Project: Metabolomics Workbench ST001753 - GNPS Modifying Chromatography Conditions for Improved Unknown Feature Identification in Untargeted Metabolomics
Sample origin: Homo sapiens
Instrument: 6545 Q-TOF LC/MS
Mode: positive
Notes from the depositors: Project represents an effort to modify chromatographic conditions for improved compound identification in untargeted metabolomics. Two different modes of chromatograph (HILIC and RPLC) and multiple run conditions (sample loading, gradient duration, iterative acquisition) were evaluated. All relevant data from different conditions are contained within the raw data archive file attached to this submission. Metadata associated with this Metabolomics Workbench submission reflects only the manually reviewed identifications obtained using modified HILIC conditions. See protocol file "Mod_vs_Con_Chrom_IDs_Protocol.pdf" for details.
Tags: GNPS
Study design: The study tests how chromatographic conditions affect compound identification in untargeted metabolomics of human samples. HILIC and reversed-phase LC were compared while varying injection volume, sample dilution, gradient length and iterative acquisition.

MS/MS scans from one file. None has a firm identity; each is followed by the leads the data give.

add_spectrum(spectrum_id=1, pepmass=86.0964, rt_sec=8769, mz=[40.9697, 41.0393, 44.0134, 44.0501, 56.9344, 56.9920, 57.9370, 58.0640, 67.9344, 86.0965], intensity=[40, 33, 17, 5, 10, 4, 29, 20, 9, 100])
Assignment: Ion formula probably C5H12N+. The call may need more than this one scan.

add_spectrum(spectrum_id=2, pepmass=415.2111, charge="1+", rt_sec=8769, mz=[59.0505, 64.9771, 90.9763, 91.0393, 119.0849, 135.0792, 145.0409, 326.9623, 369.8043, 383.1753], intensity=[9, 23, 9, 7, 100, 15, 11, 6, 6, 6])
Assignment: Likely formula C24H30O6 ([M+H]+, ion C24H31O6+). Confidence 0.83.
Annotated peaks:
91.0393 = C3H7O3+
119.0849 = C9H11+
135.0792 = C9H11O+
Chance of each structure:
21% CCc1ccc(C2OC3COC(c4ccc(CC)cc4)OC3C(C(O)CO)O2)cc1 as [M+H]+
13% Dimethyldibenzylidene sorbitol, Cc1ccc(C2OC3COC(c4ccc(C)c(C)c4)OC3C(C(O)CO)O2)cc1C as [M+H]+
4% Schizandrin, COc1cc2c(c(OC)c1OC)-c1c(cc(OC)c(OC)c1OC)CC(C)(O)C(C)C2 as [M+H-H2O]+
62% not listed

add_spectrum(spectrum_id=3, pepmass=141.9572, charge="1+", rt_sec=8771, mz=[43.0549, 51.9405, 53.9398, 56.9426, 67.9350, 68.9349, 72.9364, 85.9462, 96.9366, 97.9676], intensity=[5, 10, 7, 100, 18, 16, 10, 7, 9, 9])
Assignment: Likely inorganic or metal-containing ion. Confidence 0.80.

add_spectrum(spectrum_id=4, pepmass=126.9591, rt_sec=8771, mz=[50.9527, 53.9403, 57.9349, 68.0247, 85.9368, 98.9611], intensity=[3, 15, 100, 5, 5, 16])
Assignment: Likely inorganic or metal-containing ion. Confidence 0.80.

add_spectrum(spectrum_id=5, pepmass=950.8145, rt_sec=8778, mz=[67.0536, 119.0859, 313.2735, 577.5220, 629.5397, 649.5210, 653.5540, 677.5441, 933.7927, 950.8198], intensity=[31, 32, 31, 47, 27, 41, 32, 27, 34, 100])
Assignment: Composition C61H108NO6+; not identified further.

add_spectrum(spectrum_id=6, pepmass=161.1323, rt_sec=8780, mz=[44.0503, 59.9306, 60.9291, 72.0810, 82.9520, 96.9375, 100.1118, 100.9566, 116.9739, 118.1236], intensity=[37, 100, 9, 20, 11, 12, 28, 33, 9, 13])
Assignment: No confident formula. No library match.

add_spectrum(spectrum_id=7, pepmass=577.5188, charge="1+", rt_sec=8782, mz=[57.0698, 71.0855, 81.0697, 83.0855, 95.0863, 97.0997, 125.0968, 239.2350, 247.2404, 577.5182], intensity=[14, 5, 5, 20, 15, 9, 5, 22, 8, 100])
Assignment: Composition C37H69O4+; not identified further.

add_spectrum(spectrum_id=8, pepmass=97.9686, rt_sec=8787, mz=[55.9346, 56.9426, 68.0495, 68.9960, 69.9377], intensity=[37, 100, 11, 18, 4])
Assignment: Likely inorganic or metal-containing ion. Confidence 0.80.

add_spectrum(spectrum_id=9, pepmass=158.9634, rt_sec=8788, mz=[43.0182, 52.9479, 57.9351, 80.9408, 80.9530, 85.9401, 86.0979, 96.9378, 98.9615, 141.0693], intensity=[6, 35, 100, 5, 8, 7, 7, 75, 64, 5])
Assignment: Likely inorganic or metal-containing ion. Confidence 0.80.

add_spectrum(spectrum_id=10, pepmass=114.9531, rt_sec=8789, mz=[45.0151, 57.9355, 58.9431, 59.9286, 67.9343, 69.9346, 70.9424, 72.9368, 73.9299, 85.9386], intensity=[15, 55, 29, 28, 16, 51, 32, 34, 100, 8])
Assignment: Likely inorganic or metal-containing ion. Confidence 0.80.

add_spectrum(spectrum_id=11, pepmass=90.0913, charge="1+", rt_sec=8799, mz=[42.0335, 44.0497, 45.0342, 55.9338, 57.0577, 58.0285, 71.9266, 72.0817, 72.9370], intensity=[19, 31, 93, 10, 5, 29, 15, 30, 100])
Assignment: Ion formula probably C4H12NO+. The call may need more than this one scan.

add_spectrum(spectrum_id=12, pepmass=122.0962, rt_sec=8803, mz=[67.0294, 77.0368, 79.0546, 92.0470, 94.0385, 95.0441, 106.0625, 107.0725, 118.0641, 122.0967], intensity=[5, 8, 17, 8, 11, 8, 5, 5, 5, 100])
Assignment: Likely formula C8H11N ([M+H]+, ion C8H12N+).

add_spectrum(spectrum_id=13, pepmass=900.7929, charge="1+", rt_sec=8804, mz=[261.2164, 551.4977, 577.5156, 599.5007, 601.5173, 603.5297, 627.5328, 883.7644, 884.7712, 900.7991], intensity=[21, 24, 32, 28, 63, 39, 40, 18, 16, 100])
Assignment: Precursor loses NH3 to 883.7644. No confident formula. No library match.

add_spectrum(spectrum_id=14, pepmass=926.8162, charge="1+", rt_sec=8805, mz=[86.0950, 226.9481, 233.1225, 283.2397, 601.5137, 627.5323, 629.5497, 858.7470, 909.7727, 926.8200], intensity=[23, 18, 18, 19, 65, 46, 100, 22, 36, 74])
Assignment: Composition C59H108NO6+; not identified further.

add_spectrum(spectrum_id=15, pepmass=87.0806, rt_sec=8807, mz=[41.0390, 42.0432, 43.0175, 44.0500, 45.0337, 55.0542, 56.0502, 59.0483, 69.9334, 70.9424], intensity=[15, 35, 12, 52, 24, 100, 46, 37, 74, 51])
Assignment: Likely formula C5H10O ([M+H]+, ion C5H11O+). Some main peaks are unassigned, so the spectrum may be mixed.
